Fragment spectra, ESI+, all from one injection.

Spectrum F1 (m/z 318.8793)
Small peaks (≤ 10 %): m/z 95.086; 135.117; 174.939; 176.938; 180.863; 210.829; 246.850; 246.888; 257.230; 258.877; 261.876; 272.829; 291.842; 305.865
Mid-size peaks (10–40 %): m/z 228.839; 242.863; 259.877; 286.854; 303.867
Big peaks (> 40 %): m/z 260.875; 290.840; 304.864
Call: Likely inorganic or metal-containing ion. Eluted at 49.1 min.

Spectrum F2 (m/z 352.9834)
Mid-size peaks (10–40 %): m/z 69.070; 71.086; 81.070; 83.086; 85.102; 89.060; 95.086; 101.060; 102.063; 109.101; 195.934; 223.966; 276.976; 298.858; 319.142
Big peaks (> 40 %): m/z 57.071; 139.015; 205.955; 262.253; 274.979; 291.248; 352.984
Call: By mass alone: 109.101 C8H13+, 101.060 C5H9O2+, 95.086 C7H11+, 89.060 C4H9O2+, 85.102 C6H13+, 83.086 C6H11+, 81.070 C6H9+, 71.086 C5H11+, 69.070 C5H9+. Eluted at 49.2 min.

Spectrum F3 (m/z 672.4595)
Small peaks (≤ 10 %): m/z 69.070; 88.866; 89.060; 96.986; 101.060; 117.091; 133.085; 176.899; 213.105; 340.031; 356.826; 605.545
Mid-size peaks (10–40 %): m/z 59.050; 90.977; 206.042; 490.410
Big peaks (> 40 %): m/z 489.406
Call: By mass alone: 101.060 C5H9O2+, 89.060 C4H9O2+. Eluted at 49.2 min.

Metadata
Organism or sample type: Bathymodiolus gladius
MS platform: Q Exactive
Preparation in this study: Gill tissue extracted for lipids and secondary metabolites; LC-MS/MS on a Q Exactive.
This injection: material: gill tissue
Study: Bathymodiolus comp
Tags: metabolomics
Repository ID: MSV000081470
